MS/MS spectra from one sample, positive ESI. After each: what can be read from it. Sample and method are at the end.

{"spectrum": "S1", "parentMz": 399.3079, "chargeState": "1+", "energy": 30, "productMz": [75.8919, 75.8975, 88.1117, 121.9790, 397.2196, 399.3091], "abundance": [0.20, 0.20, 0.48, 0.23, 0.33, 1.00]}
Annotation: The ion is C21H44NaO5+. Another ion of the same compound would help confirm this. Some main peaks are unassigned, so the spectrum may be mixed. It comes off at 25.9 min.

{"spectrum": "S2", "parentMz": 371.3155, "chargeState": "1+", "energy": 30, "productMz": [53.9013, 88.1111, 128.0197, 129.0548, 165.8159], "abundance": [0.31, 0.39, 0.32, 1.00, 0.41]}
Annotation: Best ion formula, uncertain: C22H43O4+. This scan alone may not settle the call. Some main peaks are unassigned, so the spectrum may be mixed. It comes off at 25.9 min.

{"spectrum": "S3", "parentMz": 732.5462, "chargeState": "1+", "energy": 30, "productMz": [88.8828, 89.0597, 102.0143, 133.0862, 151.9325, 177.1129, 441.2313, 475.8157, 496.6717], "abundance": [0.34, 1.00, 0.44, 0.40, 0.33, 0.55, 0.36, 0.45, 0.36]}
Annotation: Likely formula C36H74O13 ([M+NH4]+, ion C36H78NO13+). Some main peaks are unassigned, so the spectrum may be mixed. It comes off at 25.9 min.

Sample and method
Species: Caenorhabditis elegans
Acquired on: Thermo Orbitrap ID-X Tribrid
Study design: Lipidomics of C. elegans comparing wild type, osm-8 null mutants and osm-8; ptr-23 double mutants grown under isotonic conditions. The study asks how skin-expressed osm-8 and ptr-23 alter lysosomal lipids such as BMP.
Method: positive mode lipidomics, C18
Time: day 1 adult
Material: whole worms (day 1 adults)
Genotype: osm-8(dr170) mutant
Medium: NGM plates with OP50, 51 mM NaCl
Project: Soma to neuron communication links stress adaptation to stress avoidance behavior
